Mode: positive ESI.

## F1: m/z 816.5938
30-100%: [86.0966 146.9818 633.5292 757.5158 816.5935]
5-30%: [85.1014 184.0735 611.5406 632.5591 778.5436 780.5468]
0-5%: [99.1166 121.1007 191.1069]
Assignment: Tentative composition C46H84NNaO7P+. A better scan would help confirm this. tR 8.5 min.
Peaks:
- m/z 85.1014 C6H13+
- m/z 86.0966 C5H12N+
- m/z 146.9818 C2H5NaO4P+
- m/z 757.5158 C43H75NaO7P+ (C3H9N lost)
- m/z 816.5935 C46H84NNaO7P+ precursor

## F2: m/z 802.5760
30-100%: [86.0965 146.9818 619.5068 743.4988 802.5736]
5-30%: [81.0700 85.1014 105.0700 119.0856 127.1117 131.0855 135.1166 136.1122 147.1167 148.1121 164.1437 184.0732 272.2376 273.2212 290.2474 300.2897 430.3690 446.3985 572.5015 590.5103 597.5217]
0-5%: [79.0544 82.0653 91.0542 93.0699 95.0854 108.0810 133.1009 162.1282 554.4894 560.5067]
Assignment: Tentative composition C45H82NNaO7P+. tR 8.5 min.
Peaks:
- m/z 79.0544 C6H7+
- m/z 81.0700 C6H9+
- m/z 82.0653 C5H8N+
- m/z 85.1014 C6H13+
- m/z 86.0965 C5H12N+
- m/z 93.0699 C7H9+
- m/z 95.0854 C7H11+
- m/z 105.0700 C8H9+
- m/z 108.0810 C7H10N+
- m/z 119.0856 C9H11+
- m/z 127.1117 C8H15O+
- m/z 131.0855 C10H11+
- m/z 133.1009 C10H13+
- m/z 135.1166 C10H15+
- m/z 136.1122 C9H14N+
- m/z 146.9818 C2H5NaO4P+
- m/z 147.1167 C11H15+
- m/z 148.1121 C10H14N+
- m/z 164.1437 C11H18N+
- m/z 272.2376 C19H30N+
- m/z 273.2212 C19H29O+
- m/z 300.2897 C18H38NO2+
- m/z 430.3690 C28H48NO2+
- m/z 554.4894 C35H65NNaO2+
- m/z 590.5103 C35H69NNaO4+
- m/z 743.4988 C42H73NaO7P+ (C3H9N lost)
- m/z 802.5736 C45H82NNaO7P+ precursor

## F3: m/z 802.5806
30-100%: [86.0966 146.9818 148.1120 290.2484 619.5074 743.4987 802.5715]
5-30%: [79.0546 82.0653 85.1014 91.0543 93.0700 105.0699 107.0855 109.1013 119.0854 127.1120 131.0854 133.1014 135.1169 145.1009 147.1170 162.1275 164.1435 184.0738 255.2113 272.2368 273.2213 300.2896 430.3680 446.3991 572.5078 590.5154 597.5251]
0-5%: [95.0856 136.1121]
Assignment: Fragments with one fitting formula: 164.1435 C11H18N+, 162.1275 C11H16N+, 148.1120 C10H14N+, 147.1170 C11H15+, 145.1009 C11H13+, 135.1169 C10H15+, 133.1014 C10H13+, 131.0854 C10H11+, 119.0854 C9H11+, 109.1013 C8H13+, 107.0855 C8H11+, 105.0699 C8H9+, 93.0700 C7H9+, 91.0543 C7H7+, 86.0966 C5H12N+, 85.1014 C6H13+, 82.0653 C5H8N+, 79.0546 C6H7+. No confident formula. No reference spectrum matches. tR 8.5 min.

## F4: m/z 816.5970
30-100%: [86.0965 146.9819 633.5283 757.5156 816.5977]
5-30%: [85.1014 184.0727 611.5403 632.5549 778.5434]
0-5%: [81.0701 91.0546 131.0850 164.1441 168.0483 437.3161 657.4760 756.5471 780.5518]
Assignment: Fragments with one fitting formula: 86.0965 C5H12N+, 85.1014 C6H13+. No confident formula. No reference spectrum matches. tR 8.6 min.

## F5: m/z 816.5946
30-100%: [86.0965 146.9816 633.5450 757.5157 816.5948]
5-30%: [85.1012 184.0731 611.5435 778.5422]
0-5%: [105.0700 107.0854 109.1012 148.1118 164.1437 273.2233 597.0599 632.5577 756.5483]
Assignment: Fragments with one fitting formula: 86.0965 C5H12N+, 85.1012 C6H13+. No confident formula. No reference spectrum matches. tR 8.6 min.

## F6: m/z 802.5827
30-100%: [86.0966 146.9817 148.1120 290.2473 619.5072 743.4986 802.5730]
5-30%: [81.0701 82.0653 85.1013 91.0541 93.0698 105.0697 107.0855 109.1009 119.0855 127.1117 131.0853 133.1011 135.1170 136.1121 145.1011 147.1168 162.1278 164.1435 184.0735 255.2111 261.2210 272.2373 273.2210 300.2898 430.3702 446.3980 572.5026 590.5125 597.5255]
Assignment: Fragments with one fitting formula: 164.1435 C11H18N+, 162.1278 C11H16N+, 148.1120 C10H14N+, 147.1168 C11H15+, 145.1011 C11H13+, 136.1121 C9H14N+, 135.1170 C10H15+, 133.1011 C10H13+, 131.0853 C10H11+, 119.0855 C9H11+, 109.1009 C8H13+, 107.0855 C8H11+, 105.0697 C8H9+, 93.0698 C7H9+, 91.0541 C7H7+, 86.0966 C5H12N+, 85.1013 C6H13+, 82.0653 C5H8N+, 81.0701 C6H9+. No confident formula. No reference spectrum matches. tR 8.6 min.

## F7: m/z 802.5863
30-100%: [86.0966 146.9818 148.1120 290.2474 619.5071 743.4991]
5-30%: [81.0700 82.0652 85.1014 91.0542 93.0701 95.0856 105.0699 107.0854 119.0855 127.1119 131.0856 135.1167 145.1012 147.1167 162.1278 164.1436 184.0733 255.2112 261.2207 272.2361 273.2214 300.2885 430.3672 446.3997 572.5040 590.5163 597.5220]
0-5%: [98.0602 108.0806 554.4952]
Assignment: Fragments with one fitting formula: 164.1436 C11H18N+, 162.1278 C11H16N+, 148.1120 C10H14N+, 147.1167 C11H15+, 145.1012 C11H13+, 135.1167 C10H15+, 131.0856 C10H11+, 119.0855 C9H11+, 107.0854 C8H11+, 105.0699 C8H9+, 95.0856 C7H11+, 93.0701 C7H9+, 91.0542 C7H7+, 86.0966 C5H12N+, 85.1014 C6H13+, 82.0652 C5H8N+, 81.0700 C6H9+. No confident formula. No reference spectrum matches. tR 8.6 min.

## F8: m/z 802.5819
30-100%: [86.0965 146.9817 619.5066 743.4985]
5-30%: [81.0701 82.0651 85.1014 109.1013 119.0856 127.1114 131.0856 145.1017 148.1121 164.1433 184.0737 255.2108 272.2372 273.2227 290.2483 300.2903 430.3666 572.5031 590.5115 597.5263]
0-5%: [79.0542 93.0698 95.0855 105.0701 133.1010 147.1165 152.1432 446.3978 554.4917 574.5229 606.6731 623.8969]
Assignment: Fragments with one fitting formula: 164.1433 C11H18N+, 148.1121 C10H14N+, 145.1017 C11H13+, 131.0856 C10H11+, 119.0856 C9H11+, 109.1013 C8H13+, 86.0965 C5H12N+, 85.1014 C6H13+, 82.0651 C5H8N+, 81.0701 C6H9+. No confident formula. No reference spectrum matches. tR 8.6 min.

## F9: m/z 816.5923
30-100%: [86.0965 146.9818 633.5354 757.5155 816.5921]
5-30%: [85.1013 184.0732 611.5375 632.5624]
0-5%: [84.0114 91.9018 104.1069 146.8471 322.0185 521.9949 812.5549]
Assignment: Tentative composition C46H84NNaO7P+. Class: Glycerophospholipids. A better scan would help confirm this. tR 8.6 min.
Peaks:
- m/z 85.1013 C6H13+
- m/z 86.0965 C5H12N+
- m/z 146.9818 C2H5NaO4P+
- m/z 757.5155 C43H75NaO7P+ (C3H9N lost)
- m/z 816.5921 C46H84NNaO7P+ precursor

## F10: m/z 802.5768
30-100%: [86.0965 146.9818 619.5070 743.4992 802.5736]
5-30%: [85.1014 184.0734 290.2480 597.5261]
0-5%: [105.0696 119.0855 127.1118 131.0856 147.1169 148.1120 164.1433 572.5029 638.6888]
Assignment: Tentative composition C45H82NNaO7P+. tR 8.7 min.
Peaks:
- m/z 85.1014 C6H13+
- m/z 86.0965 C5H12N+
- m/z 131.0856 C10H11+
- m/z 146.9818 C2H5NaO4P+
- m/z 290.2480 C19H32NO+
- m/z 597.5261 C40H69O3+
- m/z 743.4992 C42H73NaO7P+ (C3H9N lost)
- m/z 802.5736 C45H82NNaO7P+ precursor

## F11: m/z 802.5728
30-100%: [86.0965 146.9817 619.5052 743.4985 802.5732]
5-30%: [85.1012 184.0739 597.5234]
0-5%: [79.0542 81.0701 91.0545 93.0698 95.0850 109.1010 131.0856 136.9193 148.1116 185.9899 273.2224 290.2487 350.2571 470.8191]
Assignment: Tentative composition C45H82NNaO7P+. tR 8.7 min.
Peaks:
- m/z 85.1012 C6H13+
- m/z 86.0965 C5H12N+
- m/z 131.0856 C10H11+
- m/z 146.9817 C2H5NaO4P+
- m/z 743.4985 C42H73NaO7P+ (C3H9N lost)
- m/z 802.5732 C45H82NNaO7P+ precursor

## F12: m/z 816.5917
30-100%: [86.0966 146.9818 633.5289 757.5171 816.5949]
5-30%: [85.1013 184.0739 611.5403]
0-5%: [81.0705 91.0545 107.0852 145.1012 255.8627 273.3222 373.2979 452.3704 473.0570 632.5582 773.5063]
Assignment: Losses from the precursor: C3H9N to 757.5171. Fragments with one fitting formula: 86.0966 C5H12N+, 85.1013 C6H13+. No confident formula. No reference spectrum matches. tR 8.7 min.

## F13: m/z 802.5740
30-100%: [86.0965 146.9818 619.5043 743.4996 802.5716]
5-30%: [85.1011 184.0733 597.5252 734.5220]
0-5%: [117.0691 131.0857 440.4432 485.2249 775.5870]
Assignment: Tentative composition C45H82NNaO7P+. tR 8.8 min.
Peaks:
- m/z 85.1011 C6H13+
- m/z 86.0965 C5H12N+
- m/z 117.0691 C9H9+
- m/z 131.0857 C10H11+
- m/z 146.9818 C2H5NaO4P+
- m/z 743.4996 C42H73NaO7P+ (C3H9N lost)
- m/z 802.5716 C45H82NNaO7P+ precursor

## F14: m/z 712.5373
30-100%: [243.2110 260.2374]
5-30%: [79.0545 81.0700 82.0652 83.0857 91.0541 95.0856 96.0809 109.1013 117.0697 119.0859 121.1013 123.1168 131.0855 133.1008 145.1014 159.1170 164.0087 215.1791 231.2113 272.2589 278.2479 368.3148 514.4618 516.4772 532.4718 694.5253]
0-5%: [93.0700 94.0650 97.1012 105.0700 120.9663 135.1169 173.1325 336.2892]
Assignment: Tentatively the lipid HexCer 34:3;O3 (C40H73NO9, [M+H]+). tR 8.8 min.
Peaks:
- m/z 79.0545 C6H7+
- m/z 81.0700 C6H9+
- m/z 82.0652 C5H8N+
- m/z 83.0857 C6H11+
- m/z 91.0541 C7H7+
- m/z 93.0700 C7H9+
- m/z 95.0856 C7H11+
- m/z 96.0809 C6H10N+
- m/z 105.0700 C8H9+
- m/z 109.1013 C8H13+
- m/z 117.0697 C9H9+
- m/z 119.0859 C9H11+
- m/z 121.1013 C9H13+
- m/z 123.1168 C9H15+
- m/z 131.0855 C10H11+
- m/z 133.1008 C10H13+
- m/z 145.1014 C11H13+
- m/z 159.1170 C12H15+
- m/z 215.1791 C16H23+
- m/z 231.2113 C17H27+
- m/z 243.2110 C18H27+
- m/z 260.2374 C18H30N+
- m/z 272.2589 C16H34NO2+
- m/z 278.2479 C18H32NO+
- m/z 368.3148 C22H42NO3+
- m/z 514.4618 C34H60NO2+
- m/z 516.4772 C34H62NO2+
- m/z 532.4718 C34H62NO3+
- m/z 694.5253 C40H72NO8+ (H2O lost)

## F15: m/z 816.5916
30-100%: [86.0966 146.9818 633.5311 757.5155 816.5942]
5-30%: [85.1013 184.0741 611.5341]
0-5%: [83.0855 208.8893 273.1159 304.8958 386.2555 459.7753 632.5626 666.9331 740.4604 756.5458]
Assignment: Tentative composition C46H84NNaO7P+. Class: Glycerophospholipids. A better scan would help confirm this. tR 8.8 min.
Peaks:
- m/z 85.1013 C6H13+
- m/z 86.0966 C5H12N+
- m/z 146.9818 C2H5NaO4P+
- m/z 757.5155 C43H75NaO7P+ (C3H9N lost)
- m/z 816.5942 C46H84NNaO7P+ precursor

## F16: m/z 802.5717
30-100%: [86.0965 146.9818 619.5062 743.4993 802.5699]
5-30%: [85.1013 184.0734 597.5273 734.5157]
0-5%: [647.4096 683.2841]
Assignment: Tentative composition C45H82NNaO7P+. tR 8.8 min.
Peaks:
- m/z 85.1013 C6H13+
- m/z 86.0965 C5H12N+
- m/z 146.9818 C2H5NaO4P+
- m/z 743.4993 C42H73NaO7P+ (C3H9N lost)
- m/z 802.5699 C45H82NNaO7P+ precursor

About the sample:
Source: Tunicata
MS platform: 6545 Q-TOF LC/MS
Preparation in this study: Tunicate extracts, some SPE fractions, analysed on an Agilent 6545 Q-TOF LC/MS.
Method: Agilent 6545 Q-TOF LC/MS
Material: tunicate
Dataset: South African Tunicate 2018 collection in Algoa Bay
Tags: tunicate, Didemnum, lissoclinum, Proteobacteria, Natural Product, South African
